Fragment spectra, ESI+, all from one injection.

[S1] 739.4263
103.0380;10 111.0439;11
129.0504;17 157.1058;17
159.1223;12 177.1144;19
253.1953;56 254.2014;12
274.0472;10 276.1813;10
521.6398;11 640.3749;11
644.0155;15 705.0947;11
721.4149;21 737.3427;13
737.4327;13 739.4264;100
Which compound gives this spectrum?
Tentative composition C39H63O13+. Retention 277 s.

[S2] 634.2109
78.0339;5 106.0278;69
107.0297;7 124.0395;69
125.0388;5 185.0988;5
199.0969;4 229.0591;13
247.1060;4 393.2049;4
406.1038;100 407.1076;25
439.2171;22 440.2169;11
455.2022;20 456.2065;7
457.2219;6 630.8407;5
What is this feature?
Small ions: 124.0395 C6H6NO2+, 78.0339 C5H4N+. Formula: undetermined. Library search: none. Retention 254 s.

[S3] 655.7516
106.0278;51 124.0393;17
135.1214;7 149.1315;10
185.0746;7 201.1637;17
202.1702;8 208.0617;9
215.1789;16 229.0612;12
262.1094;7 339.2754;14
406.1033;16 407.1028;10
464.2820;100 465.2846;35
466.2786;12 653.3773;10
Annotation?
Small ions: 124.0393 C6H6NO2+. Formula: undetermined. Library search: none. Retention 253 s.

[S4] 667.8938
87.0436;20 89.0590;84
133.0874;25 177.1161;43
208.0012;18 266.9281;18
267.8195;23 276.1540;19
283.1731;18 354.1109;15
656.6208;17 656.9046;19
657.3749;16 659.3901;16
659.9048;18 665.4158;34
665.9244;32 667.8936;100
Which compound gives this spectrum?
Small ions: 87.0436 C4H7O2+. Formula: undetermined. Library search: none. Retention 223 s.

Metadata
Organism: Homo sapiens
Acquired on: maXis impact HD
Study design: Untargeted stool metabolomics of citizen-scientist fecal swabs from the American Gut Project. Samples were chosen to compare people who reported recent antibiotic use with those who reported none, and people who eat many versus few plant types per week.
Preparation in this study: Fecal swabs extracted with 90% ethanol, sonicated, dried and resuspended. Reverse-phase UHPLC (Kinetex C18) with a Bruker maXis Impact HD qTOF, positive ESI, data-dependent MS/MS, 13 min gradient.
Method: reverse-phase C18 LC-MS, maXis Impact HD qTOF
Material: stool (fecal swab)
Extract: 90% ethanol-water
Data set: American Gut Phase 1 - Metabolomics
